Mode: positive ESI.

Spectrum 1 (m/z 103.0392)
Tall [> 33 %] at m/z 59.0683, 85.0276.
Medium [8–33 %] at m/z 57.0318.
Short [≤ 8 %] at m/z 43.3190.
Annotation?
Ion C4H7O3+, likely [M+H]+ of C4H6O3; structure open. Some main peaks are unassigned, so the spectrum may be mixed. RT 24.1 min.

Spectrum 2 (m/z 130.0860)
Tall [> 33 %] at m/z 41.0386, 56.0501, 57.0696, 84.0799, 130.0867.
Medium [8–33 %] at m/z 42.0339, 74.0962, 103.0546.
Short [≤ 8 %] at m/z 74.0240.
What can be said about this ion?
Ion C6H12NO2+, likely [M+H]+ of C6H11NO2; structure open. A better scan would help confirm this. Estimated probability 0.80. RT 24.2 min.
Chance of each structure for C6H11NO2 [M+H]+: Pipecolic acid, O=C(O)C1CCCCN1 11% | not listed 89%
Peak assignments: 41.0386 C3H5+ (C3H7NO2 lost) | 42.0339 C2H4N+ (C4H8O2 lost) | 56.0501 C3H6N+ (C3H6O2 lost) | 57.0696 C4H9+ (C2H3NO2 lost) | 74.0240 C2H4NO2+ (C4H8 lost) | 74.0962 C4H12N+ (C2O2 lost) | 84.0799 C5H10N+ (CH2O2 lost) | 130.0867 C6H12NO2+ precursor

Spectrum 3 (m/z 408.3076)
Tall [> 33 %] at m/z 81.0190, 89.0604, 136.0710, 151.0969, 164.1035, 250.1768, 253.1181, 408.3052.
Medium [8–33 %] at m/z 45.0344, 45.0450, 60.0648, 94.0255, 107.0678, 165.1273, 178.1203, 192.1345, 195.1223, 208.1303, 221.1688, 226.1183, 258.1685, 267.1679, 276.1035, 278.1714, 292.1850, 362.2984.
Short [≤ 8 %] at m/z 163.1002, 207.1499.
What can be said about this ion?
Fragments with one fitting formula: 89.0604 C4H9O2+, 45.0344 C2H5O+. Often a marker: 89.0604 (polyethylene glycol unit); isomers are possible. RT 23.9 min.

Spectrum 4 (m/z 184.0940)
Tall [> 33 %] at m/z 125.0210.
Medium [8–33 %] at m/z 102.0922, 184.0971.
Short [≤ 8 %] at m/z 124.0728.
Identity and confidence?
[M+Na]+ of C7H15NO3; best candidate, uncertain: Carnitine, C[N+](C)(C)CC(O)CC(=O)O. Estimated probability 0.54. RT 24.1 min.
Chance of each structure for C7H16NO3 [M+Na]+: Carnitine, C[N+](C)(C)CC(O)CC(=O)O 54% | not listed 46%
Peak assignments: 102.0922 C5H12NO+ (C2H3NaO2 lost) | 124.0728 C5H11NNaO+ (C2H4O2 lost) | 125.0210 C4H6NaO3+ (C3H9N lost)

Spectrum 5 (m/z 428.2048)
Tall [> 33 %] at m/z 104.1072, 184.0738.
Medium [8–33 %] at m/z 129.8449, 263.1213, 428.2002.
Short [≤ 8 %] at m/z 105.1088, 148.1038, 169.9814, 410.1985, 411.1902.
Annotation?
Likely the lipid LPC 9:1;O2 (C17H34NO9P, [M+H]+). Estimated probability 0.74. RT 24.2 min.
Peak assignments: 104.1072 C5H14NO+ | 184.0738 C5H15NO4P+ | 428.2002 C17H35NO9P+ precursor

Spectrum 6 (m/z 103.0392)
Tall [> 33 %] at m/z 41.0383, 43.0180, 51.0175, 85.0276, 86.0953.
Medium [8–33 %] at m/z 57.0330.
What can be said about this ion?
Losses from the precursor: H2O to 85.0276, CH2O2 to 57.0330, C2H4O2 to 43.0180. Fragments with one fitting formula: 57.0330 C3H5O+, 43.0180 C2H3O+, 41.0383 C3H5+. RT 24.1 min.

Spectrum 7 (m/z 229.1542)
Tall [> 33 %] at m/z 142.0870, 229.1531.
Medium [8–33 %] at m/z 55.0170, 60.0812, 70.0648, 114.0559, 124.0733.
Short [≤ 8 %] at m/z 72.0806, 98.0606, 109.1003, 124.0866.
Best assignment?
[M]+ of C11H21N2O3; best candidate, uncertain: Tmap, CC(C(=O)N1CCCC1C(=O)[O-])[N+](C)(C)C. Estimated probability 0.68. RT 24.0 min.
Chance of each structure for C11H20N2O3 [M]+: Tmap, CC(C(=O)N1CCCC1C(=O)[O-])[N+](C)(C)C 68% | not listed 32%
Peak assignments: 55.0170 C3H3O+ | 60.0812 C3H10N+ | 70.0648 C4H8N+ | 72.0806 C4H10N+ | 98.0606 C5H8NO+ | 109.1003 C8H13+ | 114.0559 C5H8NO2+ | 142.0870 C7H12NO2+ (C4H9NO lost) | 229.1531 C11H21N2O3+ precursor

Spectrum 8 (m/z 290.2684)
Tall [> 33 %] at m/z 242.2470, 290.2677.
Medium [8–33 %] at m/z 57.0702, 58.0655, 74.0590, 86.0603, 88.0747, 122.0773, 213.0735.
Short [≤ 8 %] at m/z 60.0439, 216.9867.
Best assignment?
[M+H]+ of C16H35NO3; a weak lead is N,N-bis(2-hydroxyethyl)dodecan-1-amine oxide, CCCCCCCCCCCC[N+]([O-])(CCO)CCO or something close to it. Likely class: Organonitrogen compounds. Estimated probability 0.51. RT 23.9 min.
Chance of each structure for C16H35NO3 [M+H]+: N,N-bis(2-hydroxyethyl)dodecan-1-amine oxide, CCCCCCCCCCCC[N+]([O-])(CCO)CCO 30% | not listed 70%
Peak assignments: 57.0702 C4H9+ | 58.0655 C3H8N+ | 60.0439 C2H6NO+ | 74.0590 C3H8NO+ | 86.0603 C4H8NO+ | 88.0747 C4H10NO+ | 242.2470 C15H32NO+ (CH4O2 lost) | 290.2677 C16H36NO3+ precursor

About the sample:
Source: Homo sapiens
Mass spectrometer: 6545 Q-TOF LC/MS
Run details: dose: 10 uL injection
Dataset: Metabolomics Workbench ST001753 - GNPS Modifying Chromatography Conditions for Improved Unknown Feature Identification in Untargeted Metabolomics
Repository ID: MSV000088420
